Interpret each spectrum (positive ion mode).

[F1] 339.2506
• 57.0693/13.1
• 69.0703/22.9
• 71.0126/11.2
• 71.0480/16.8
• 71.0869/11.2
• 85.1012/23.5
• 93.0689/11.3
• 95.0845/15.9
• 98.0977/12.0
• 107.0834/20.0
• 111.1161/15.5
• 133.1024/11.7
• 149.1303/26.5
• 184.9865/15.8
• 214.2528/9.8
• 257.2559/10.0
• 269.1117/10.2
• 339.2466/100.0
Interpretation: Low-mass fragments fit 111.1161 C8H15+, 85.1012 C6H13+, 71.0126 C3H3O2+, 69.0703 C5H9+, 57.0693 C4H9+. No confident formula. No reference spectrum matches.

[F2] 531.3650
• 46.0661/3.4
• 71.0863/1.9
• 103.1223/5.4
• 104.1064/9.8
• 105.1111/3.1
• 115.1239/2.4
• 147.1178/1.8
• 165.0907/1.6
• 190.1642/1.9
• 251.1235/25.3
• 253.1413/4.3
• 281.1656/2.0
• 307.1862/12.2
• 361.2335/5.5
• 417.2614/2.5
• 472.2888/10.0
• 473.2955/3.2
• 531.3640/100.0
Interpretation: Losses from the precursor: C3H9N to 472.2888. Low-mass fragments fit 115.1239 C6H15N2+, 104.1064 C5H14NO+, 103.1223 C5H15N2+, 71.0863 C5H11+, 46.0661 C2H8N+. Commonly read as 104.1064 (choline), though other structures fit. Candidate ion formulas, none certain: C27H51N2O8+ (86% of fragment height); C28H47N6O4+ (89% of fragment height). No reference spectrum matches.

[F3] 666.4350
• 59.0725/4.1
• 184.0724/100.0 C5H15NO4P+
• 222.0881/4.6 C8H17NO4P+
• 516.2037/8.4
• 666.4313/36.2 C33H65NO10P+ (precursor)
Interpretation: A weak lead: PC 25:1;O2, C33H64NO10P, [M+H]+.

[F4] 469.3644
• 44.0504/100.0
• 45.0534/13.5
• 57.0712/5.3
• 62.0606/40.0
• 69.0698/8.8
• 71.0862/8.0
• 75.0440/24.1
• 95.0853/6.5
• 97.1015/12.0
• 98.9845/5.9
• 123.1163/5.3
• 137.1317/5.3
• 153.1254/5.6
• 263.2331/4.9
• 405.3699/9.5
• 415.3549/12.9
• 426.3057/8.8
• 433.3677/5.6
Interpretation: Low-mass fragments fit 123.1163 C9H15+, 97.1015 C7H13+, 95.0853 C7H11+, 75.0440 C3H7O2+, 71.0862 C5H11+, 69.0698 C5H9+, 62.0606 C2H8NO+, 44.0504 C2H6N+. Candidate ion formulas, none certain: C26H49N2O5+ (80% of fragment height). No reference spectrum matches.

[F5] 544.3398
• 86.0963/9.2 C5H12N+
• 104.1066/28.5 C5H14NO+
• 146.9813/8.8
• 184.0724/100.0 C5H15NO4P+
• 229.1424/6.0 C12H21O4+
• 485.2620/24.8 C25H42O7P+
• 544.3384/23.8 C28H51NO7P+ (precursor)
Interpretation: Probably LPC 20:4, C28H50NO7P, as [M+H]+.

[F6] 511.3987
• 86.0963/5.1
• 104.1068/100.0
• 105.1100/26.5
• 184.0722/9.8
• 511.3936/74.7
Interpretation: Low-mass fragments fit 104.1068 C5H14NO+, 86.0963 C5H12N+. Commonly read as 104.1068 (choline), though other structures fit. No confident formula. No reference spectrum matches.

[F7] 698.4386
• 86.0961/13.0 C5H12N+
• 184.0726/15.2
• 515.3696/38.1
• 639.3617/72.8 C32H57NaO9P+
• 640.3637/9.2
• 698.4358/100.0 C35H66NNaO9P+ (precursor)
Interpretation: Best ion formula, uncertain: C35H66NNaO9P+.

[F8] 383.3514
• 43.0547/36.4 C3H7+
• 55.0537/35.6 C4H7+
• 57.0694/32.7 C4H9+
• 67.0538/27.7 C5H7+
• 69.0696/88.1 C5H9+
• 71.0861/38.1 C5H11+
• 81.0694/88.2 C6H9+
• 83.0856/82.3 C6H11+
• 85.1005/65.1 C6H13+
• 93.0700/28.2 C7H9+
• 95.0849/100.0 C7H11+
• 97.1010/68.6 C7H13+
• 109.1010/66.4 C8H13+
• 123.1170/62.3 C9H15+
• 137.1318/24.5 C10H17+
• 147.1158/50.0 C11H15+
• 155.1415/70.3 C10H19O+
• 245.2232/38.4
Interpretation: A weak lead: FA 24:1;O, C24H46O3, [M+H]+.

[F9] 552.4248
• 83.0852/17.2 C6H11+
• 85.0284/16.0 C4H5O2+
• 104.1061/26.6 C5H14NO+
• 135.1166/14.1 C10H15+
• 142.0494/69.7 C6H8NO3+
• 160.0592/100.0 C6H10NO4+
• 161.1335/11.3
• 184.0725/27.8
• 195.1367/13.2 C12H19O2+
• 317.2482/14.6 C21H33O2+
• 346.2694/14.2
• 364.2789/12.4
• 392.2773/25.1 C23H38NO4+
• 417.3718/23.7 C28H49O2+
• 431.3849/14.7 C29H51O2+
• 441.3713/65.2 C30H49O2+
• 459.3810/45.4 C30H51O3+
• 477.3914/41.9 C30H53O4+
Interpretation: Best ion formula, uncertain: C32H58NO6+.

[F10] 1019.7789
• 86.0981/1.8
• 104.1070/12.1 C5H14NO+
• 510.3908/39.9
• 511.3925/2.1
• 532.3705/5.6
• 533.3751/5.1
• 613.4855/2.8
• 1019.7735/100.0 C52H113N2O12P2+ (precursor)
Interpretation: Best ion formula, uncertain: C52H113N2O12P2+.

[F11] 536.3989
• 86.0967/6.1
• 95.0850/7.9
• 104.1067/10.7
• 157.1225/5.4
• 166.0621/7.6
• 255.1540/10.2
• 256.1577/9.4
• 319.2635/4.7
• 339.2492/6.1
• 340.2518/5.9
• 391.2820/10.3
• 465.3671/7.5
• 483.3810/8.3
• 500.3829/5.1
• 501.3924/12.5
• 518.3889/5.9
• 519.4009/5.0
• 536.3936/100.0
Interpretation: Losses from the precursor: H2O to 518.3889. Low-mass fragments fit 104.1067 C5H14NO+, 95.0850 C7H11+, 86.0967 C5H12N+. Commonly read as 104.1067 (choline), though other structures fit. No confident formula. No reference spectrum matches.

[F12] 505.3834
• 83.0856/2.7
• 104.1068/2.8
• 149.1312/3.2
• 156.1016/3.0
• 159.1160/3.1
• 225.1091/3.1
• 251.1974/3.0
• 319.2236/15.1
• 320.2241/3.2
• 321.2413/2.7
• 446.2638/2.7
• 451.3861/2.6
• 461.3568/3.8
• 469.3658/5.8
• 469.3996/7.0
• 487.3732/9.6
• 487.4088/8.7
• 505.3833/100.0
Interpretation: Losses from the precursor: H2O to 487.3732. Low-mass fragments fit 104.1068 C5H14NO+, 83.0856 C6H11+. Commonly read as 104.1068 (choline), though other structures fit. No confident formula. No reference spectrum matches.

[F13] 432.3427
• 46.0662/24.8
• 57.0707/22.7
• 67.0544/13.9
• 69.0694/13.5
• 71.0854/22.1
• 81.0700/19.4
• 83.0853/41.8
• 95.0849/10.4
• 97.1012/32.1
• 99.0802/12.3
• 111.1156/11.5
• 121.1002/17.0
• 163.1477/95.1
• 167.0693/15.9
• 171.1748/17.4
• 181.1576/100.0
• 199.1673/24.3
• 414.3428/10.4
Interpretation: Low-mass fragments fit 171.1748 C11H23O+, 163.1477 C12H19+, 111.1156 C8H15+, 97.1012 C7H13+, 83.0853 C6H11+, 81.0700 C6H9+, 71.0854 C5H11+, 69.0694 C5H9+, 67.0544 C5H7+, 57.0707 C4H9+, 46.0662 C2H8N+. Candidate ion formulas, none certain: C22H46N3O5+ (93% of fragment height). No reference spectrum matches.

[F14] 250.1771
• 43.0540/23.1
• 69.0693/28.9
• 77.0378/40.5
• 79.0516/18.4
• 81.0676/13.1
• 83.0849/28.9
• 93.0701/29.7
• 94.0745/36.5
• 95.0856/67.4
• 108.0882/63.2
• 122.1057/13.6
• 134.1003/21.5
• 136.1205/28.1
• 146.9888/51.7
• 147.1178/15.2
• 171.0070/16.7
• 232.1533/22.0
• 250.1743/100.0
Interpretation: Low-mass fragments fit 95.0856 C7H11+, 83.0849 C6H11+, 69.0693 C5H9+, 43.0540 C3H7+. No confident formula. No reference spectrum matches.

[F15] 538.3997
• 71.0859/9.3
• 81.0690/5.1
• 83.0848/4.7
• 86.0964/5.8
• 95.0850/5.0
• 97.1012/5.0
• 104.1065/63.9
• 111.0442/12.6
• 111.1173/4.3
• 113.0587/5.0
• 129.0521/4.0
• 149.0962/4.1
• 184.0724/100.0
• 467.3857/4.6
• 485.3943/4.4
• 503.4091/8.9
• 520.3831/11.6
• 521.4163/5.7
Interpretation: Low-mass fragments fit 104.1065 C5H14NO+, 86.0964 C5H12N+, 71.0859 C5H11+. Commonly read as 104.1065 (choline), though other structures fit. Candidate ion formulas, none certain: C33H52N3O3+ (86% of fragment height). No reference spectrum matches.

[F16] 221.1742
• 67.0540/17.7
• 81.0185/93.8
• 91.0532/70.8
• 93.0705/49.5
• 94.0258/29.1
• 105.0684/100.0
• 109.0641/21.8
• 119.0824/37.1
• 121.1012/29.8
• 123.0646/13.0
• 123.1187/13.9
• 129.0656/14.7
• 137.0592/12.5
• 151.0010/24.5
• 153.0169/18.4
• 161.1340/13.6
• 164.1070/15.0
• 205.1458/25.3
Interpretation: Candidate ion formulas, none certain: C11H25O4+ (56% of fragment height). The first would be C11H24O4 as [M+H]+. Under C11H25O4+: peaks explained: 123.0646 C4H11O4+, 121.1012 C9H13+, 109.0641 C7H9O+, 105.0684 C8H9+, 93.0705 C7H9+, 91.0532 C7H7+, 81.0185 CH5O4+, 67.0540 C5H7+. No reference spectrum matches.

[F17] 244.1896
• 43.0549/16.9 C3H7+
• 55.0182/19.4 C3H3O+
• 55.0541/100.0 C4H7+
• 57.0692/50.7 C4H9+
• 69.0699/40.5 C5H9+
• 71.0850/24.4 C5H11+
• 81.0702/21.6 C6H9+
• 83.0855/90.2 C6H11+
• 84.0866/13.0
• 93.0673/19.3
• 95.0857/16.2 C7H11+
• 97.1002/87.1 C7H13+
• 107.0857/45.1 C8H11+
• 111.0794/21.9 C7H11O+
• 114.0916/15.5 C6H12NO+
• 197.1022/20.2
• 199.0864/15.4
• 200.0947/13.8
Interpretation: Ion C13H26NO3+, likely [M+H]+ of C13H25NO3; structure open.

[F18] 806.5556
• 184.0722/68.8 C5H15NO4P+
• 806.5531/100.0 C42H81NO11P+ (precursor)
Interpretation: The ion is C42H81NO11P+. Likely class: Glycerophospholipids. A better scan would help confirm this.

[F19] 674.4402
• 184.0723/100.0 C5H15NO4P+
• 674.4381/44.4 C35H65NO9P+ (precursor)
Interpretation: Best ion formula, uncertain: C35H65NO9P+. Likely class: Glycerophospholipids.

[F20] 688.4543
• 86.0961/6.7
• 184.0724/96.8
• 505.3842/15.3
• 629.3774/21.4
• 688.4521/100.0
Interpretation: Losses from the precursor: C3H9N to 629.3774. Low-mass fragments fit 86.0961 C5H12N+. Candidate ion formulas, none certain: C36H67NO9P+ (80% of fragment height). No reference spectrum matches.

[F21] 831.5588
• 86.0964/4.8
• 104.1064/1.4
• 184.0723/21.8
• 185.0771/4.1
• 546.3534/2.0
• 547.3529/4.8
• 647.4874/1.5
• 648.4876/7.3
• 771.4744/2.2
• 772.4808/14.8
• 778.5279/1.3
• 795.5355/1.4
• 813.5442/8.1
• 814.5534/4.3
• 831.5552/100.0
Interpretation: Losses from the precursor: H2O to 813.5442, C3H9N to 772.4808. Low-mass fragments fit 104.1064 C5H14NO+, 86.0964 C5H12N+. No confident formula. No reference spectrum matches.

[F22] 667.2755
• 184.0715/8.2
• 470.2025/5.0 C26H29N3NaO4+
• 500.1758/18.2 C26H27N3NaO6+
• 514.1929/10.9
• 515.2005/29.6
• 516.2093/100.0
• 517.2109/12.2
• 635.2443/16.6 C34H36N4NaO7+
• 667.2709/16.5 C35H40N4NaO8+ (precursor)
Interpretation: Best ion formula, uncertain: C35H40N4NaO8+.

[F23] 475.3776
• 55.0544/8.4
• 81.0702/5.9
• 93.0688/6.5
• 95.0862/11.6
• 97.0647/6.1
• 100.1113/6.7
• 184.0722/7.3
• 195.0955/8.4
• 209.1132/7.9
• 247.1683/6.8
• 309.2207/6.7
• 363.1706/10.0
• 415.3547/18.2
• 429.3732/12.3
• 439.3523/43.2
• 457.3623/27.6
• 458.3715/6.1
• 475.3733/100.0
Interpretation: The ion is C30H51O4+.

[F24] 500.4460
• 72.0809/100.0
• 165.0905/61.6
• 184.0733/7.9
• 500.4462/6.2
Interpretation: Candidate ion formulas, none certain: C33H58NO2+ (47% of fragment height). The first would be C33H57NO2 as [M+H]+. Under C33H58NO2+: assigned ions: 165.0905 C10H13O2+, 72.0809 C4H10N+. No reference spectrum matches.

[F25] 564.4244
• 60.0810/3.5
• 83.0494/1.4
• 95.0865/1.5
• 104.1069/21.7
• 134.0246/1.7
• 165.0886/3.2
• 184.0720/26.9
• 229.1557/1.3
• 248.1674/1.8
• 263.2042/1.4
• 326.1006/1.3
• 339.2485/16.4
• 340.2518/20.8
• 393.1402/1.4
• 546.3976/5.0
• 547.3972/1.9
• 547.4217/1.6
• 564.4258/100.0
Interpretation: Low-mass fragments fit 104.1069 C5H14NO+, 95.0865 C7H11+, 60.0810 C3H10N+. Commonly read as 104.1069 (choline), though other structures fit. No confident formula. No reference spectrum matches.

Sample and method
Species: Homo sapiens
Instrument: 6545 Q-TOF LC/MS
Dataset: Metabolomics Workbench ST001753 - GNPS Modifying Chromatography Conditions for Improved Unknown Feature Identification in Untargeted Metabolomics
